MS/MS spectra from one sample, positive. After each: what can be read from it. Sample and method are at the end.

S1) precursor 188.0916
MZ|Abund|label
71.0494|13|C4H7O+ loss of C4H7NO3
81.0701|22|C6H9+ loss of C2H5NO4
87.0442|13|C4H7O2+ loss of C4H7NO2
90.0550|13|C3H8NO2+ loss of C5H6O2
95.0492|11|C6H7O+ loss of C2H7NO3
99.0441|100|C5H7O2+ loss of C3H7NO2
115.0390|10|C5H7O3+ loss of C3H7NO
123.0803|10|
125.0597|27|C7H9O2+ loss of CH5NO2
163.9406|10|
Assignment: Tentatively 2-(4-oxopentanoylamino)propanoic acid, CC(=O)CCC(=O)NC(C)C(=O)O (C8H13NO4, [M+H]+). It comes off at 0.6 min.
Ranked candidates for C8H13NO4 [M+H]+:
  2-(4-oxopentanoylamino)propanoic acid, CC(=O)CCC(=O)NC(C)C(=O)O 0.60
  something else 0.40

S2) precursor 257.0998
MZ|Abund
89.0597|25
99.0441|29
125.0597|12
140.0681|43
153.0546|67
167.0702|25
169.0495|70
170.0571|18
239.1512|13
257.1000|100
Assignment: By mass alone: 89.0597 C4H9O2+. No confident formula. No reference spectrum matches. It comes off at 0.5 min.

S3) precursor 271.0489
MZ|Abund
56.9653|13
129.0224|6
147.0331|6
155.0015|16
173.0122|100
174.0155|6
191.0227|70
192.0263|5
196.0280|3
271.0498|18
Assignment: Likely metal adduct ion. It comes off at 0.5 min.

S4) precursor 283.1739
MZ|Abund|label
73.0287|12|C3H5O2+
89.0598|100|C4H9O2+ loss of C8H18O5
126.0543|10|
133.0859|55|C6H13O3+ loss of C6H14O4
143.0813|12|
151.0614|29|
152.0565|19|
177.1124|10|C8H17O4+ loss of C4H10O3
183.1128|35|
239.1488|25|C10H23O6+ loss of C2H4O
Assignment: Tentatively Hexaethylene glycol, OCCOCCOCCOCCOCCOCCO (C12H26O7, [M+H]+). It comes off at 0.5 min.
Ranked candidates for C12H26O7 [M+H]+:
  Hexaethylene glycol, OCCOCCOCCOCCOCCOCCO 0.61
  something else 0.39

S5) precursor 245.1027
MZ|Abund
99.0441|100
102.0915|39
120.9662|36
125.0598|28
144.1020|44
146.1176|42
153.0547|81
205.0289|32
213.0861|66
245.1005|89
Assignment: Composition C11H17O6+; not identified further. A better scan would help confirm this. It comes off at 0.5 min.

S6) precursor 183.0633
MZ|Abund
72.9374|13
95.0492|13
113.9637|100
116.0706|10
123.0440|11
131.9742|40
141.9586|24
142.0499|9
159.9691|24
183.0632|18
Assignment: Composition C7H12NaO4+; not identified further. Another ion of the same compound would help confirm this. Much of the strong signal is not assigned to this ion. It comes off at 0.5 min.

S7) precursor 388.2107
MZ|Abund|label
74.0967|17|C4H12N+
89.0598|100|
133.0859|63|
140.0682|98|
163.0756|44|C10H11O2+
173.0128|11|
177.1125|16|
215.0891|14|
329.0839|22|
371.2274|13|
Assignment: Ion formula probably C22H30NO5+. A better scan would help confirm this. It comes off at 0.6 min.

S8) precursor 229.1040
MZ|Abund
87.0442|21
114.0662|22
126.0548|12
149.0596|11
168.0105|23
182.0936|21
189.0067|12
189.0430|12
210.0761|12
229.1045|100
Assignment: By mass alone: 87.0442 C4H7O2+. No confident formula. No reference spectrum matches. It comes off at 0.5 min.

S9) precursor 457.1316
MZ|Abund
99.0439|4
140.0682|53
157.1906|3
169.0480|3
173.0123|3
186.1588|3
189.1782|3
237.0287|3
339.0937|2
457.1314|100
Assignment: Composition C18H26NaO12+; not identified further. Another ion of the same compound would help confirm this. It comes off at 0.5 min.

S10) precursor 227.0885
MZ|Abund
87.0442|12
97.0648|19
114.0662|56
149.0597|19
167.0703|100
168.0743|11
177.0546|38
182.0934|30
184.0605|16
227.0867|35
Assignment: Ion formula probably C9H16NaO5+. Another ion of the same compound would help confirm this. It comes off at 0.4 min.

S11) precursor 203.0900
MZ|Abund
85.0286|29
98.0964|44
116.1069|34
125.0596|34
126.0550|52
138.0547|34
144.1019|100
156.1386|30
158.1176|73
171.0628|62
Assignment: Losses from the precursor: CH4O to 171.0628. By mass alone: 98.0964 C6H12N+, 85.0286 C4H5O2+. No confident formula. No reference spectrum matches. It comes off at 0.5 min.

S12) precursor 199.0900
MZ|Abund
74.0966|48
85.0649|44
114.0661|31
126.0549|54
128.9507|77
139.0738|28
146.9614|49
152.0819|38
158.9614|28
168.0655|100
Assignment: By mass alone: 74.0966 C4H12N+. No confident formula. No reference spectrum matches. It comes off at 0.5 min.

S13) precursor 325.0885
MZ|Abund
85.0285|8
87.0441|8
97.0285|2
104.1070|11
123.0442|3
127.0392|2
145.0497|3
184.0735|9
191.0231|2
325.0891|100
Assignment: By mass alone: 104.1070 C5H14NO+, 87.0441 C4H7O2+, 85.0285 C4H5O2+. No confident formula. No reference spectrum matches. It comes off at 0.5 min.

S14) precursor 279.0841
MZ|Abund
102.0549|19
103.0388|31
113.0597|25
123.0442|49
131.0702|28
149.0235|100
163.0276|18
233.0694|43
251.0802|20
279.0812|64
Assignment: By mass alone: 103.0388 C4H7O3+, 102.0549 C4H8NO2+. No confident formula. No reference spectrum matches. It comes off at 0.6 min.

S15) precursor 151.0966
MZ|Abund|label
56.9652|5|
81.0336|6|C5H5O+ loss of CH10O3
89.0598|100|C4H9O2+ loss of C2H6O2
90.0630|6|
106.0368|12|
122.0192|13|
123.0805|6|
128.0191|6|
132.0036|4|
134.0963|6|
Assignment: Likely formula C6H14O4 ([M+H]+, ion C6H15O4+). A better scan would help confirm this. It comes off at 0.5 min.
Ranked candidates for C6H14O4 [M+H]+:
  Triethylene glycol, OCCOCCOCCO 0.42
  1-[2-(2-hydroxyethoxy)ethoxy]ethanol, CC(O)OCCOCCO 0.03
  something else 0.55

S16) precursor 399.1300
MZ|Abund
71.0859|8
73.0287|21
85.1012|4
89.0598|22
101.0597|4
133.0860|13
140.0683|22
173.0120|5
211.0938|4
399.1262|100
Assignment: By mass alone: 89.0598 C4H9O2+, 85.1012 C6H13+, 73.0287 C3H5O2+, 71.0859 C5H11+. No confident formula. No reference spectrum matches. It comes off at 0.5 min.

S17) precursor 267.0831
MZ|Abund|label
73.0286|58|C3H5O2+ loss of C8H11NaO4
85.0283|13|C4H5O2+ loss of C7H11NaO4
87.0440|12|C4H7O2+ loss of C7H9NaO4
89.0598|59|C4H9O2+ loss of C7H7NaO4
113.9635|14|
133.0859|19|C6H13O3+ loss of C5H3NaO3
136.0619|66|
177.0544|23|C10H9O3+ loss of CH7NaO3
207.0762|20|
267.0821|100|C11H16NaO6+ precursor
Assignment: Ion formula probably C11H16NaO6+. A better scan would help confirm this. It comes off at 0.5 min.

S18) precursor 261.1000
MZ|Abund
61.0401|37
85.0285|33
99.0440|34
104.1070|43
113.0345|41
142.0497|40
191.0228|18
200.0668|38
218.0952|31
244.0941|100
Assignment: Losses from the precursor: HNCO to 218.0952. By mass alone: 142.0497 C6H8NO3+, 113.0345 C4H5N2O2+, 104.1070 C5H14NO+, 85.0285 C4H5O2+. No confident formula. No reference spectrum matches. It comes off at 0.5 min.

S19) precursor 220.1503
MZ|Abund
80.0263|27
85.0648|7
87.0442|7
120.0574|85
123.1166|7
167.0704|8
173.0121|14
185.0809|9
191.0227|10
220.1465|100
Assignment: No confident formula. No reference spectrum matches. It comes off at 0.5 min.

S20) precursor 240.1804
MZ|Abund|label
59.0497|3|
89.0598|65|C4H9O2+ loss of C6H17NO3
105.0335|7|
107.0702|5|C4H11O3+ from *OCCOCCO
133.0859|34|
151.0965|5|C6H15O4+ from *OCCOCCOCCO
163.0753|7|
177.1124|6|C8H17O4+ loss of C2H9NO
195.1227|100|C8H19O5+ loss of C2H7N
196.1261|11|
Assignment: [M+NH4]+ of C10H22O5, probably 3,6,9,12-Tetraoxatetradecan-1-ol, CCOCCOCCOCCOCCO. It comes off at 0.6 min.
Ranked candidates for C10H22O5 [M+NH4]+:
  3,6,9,12-Tetraoxatetradecan-1-ol, CCOCCOCCOCCOCCO 0.73
  something else 0.27

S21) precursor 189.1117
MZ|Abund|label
61.0401|23|
84.0445|22|
84.9598|19|
93.0699|16|C7H9+ loss of C2H8O4
95.0492|100|C6H7O+ loss of C3H10O3
109.0648|45|C7H9O+ loss of C2H8O3
111.0805|17|C7H11O+ loss of C2H6O3
113.0597|18|C6H9O2+ loss of C3H8O2
125.0596|20|C7H9O2+ loss of C2H8O2
153.0910|61|C9H13O2+ loss of 2 H2O
Assignment: Likely formula C9H16O4 ([M+H]+, ion C9H17O4+). It comes off at 0.5 min.

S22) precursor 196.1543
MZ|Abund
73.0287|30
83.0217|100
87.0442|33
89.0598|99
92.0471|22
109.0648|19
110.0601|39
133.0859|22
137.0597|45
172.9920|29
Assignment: Ion formula probably C8H22NO4+. It comes off at 0.4 min.

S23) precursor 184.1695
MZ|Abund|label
84.9598|14|
95.0491|7|C6H7O+ loss of C5H15N
102.0914|100|C5H12NO+ loss of C6H10
113.9637|42|
125.0595|8|
131.9743|17|
141.0546|11|
141.9586|10|
159.9692|10|
184.1695|23|C11H22NO+ precursor
Assignment: Likely formula C11H21NO ([M+H]+, ion C11H22NO+). It comes off at 0.6 min.

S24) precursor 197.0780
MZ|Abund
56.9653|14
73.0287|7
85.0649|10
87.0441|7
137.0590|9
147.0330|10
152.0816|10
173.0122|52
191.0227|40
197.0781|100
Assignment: Ion formula probably C8H14NaO4+. A better scan would help confirm this. It comes off at 0.5 min.

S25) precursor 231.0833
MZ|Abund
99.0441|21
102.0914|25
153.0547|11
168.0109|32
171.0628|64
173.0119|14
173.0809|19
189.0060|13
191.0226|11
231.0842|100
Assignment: Losses from the precursor: C2H4O2 to 171.0628. No confident formula. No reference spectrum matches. It comes off at 0.5 min.

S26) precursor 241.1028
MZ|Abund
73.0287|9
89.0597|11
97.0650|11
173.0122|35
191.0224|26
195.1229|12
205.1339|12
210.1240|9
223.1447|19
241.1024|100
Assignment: By mass alone: 89.0597 C4H9O2+, 73.0287 C3H5O2+. No confident formula. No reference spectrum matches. It comes off at 0.5 min.

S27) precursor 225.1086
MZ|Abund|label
73.0285|6|C3H5O2+ loss of C7H13NaO2
87.0442|8|C4H7O2+ loss of C6H11NaO2
93.0698|9|C7H9+ loss of C3H9NaO4
103.0389|10|C4H7O3+ loss of C6H11NaO
121.0648|7|C8H9O+ loss of C2H9NaO3
155.9749|7|
165.0527|41|C7H10NaO3+ loss of C3H8O
191.0914|10|
200.9717|7|
225.1095|100|C10H18NaO4+ precursor
Assignment: Likely formula C10H18O4 ([M+Na]+, ion C10H18NaO4+). It comes off at 0.5 min.

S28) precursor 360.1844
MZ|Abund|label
69.0338|12|C4H5O+
85.0285|100|C4H5O2+
97.0285|27|C5H5O2+
105.0335|20|C7H5O+
127.0389|67|C6H7O3+
128.0425|6|
145.0495|74|C6H9O4+
149.0598|8|C9H9O2+
163.0605|14|C6H11O5+ loss of C7H19NO5
163.0755|62|C10H11O2+ loss of C3H19NO8
Assignment: Likely formula C13H26O10 ([M+NH4]+, ion C13H30NO10+). A better scan would help confirm this. It comes off at 0.4 min.

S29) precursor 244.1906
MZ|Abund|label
87.0442|28|C4H7O2+ loss of C9H19NO
104.0706|20|C4H10NO2+ loss of C9H16O
120.9661|8|
130.0499|9|C5H8NO3+ loss of C8H18
143.0341|15|
144.1019|68|C7H14NO2+ loss of C6H12O
181.0982|9|
195.0288|10|
200.0919|10|
244.1906|100|C13H26NO3+ precursor
Assignment: Likely formula C13H25NO3 ([M+H]+, ion C13H26NO3+). It comes off at 0.6 min.

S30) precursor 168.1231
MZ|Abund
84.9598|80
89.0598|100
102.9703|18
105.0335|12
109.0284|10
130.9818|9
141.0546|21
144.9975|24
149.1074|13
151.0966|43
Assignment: Tentatively Triethylene glycol, OCCOCCOCCO (C6H14O4, [M+NH4]+). Much of the strong signal is not assigned to this ion. It comes off at 0.5 min.

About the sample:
Species: Homo sapiens
Acquired on: Q Exactive
Extract: ethanol-water (9:1)
Method: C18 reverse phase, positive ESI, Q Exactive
Material: oral cavity swab
Time: day 1
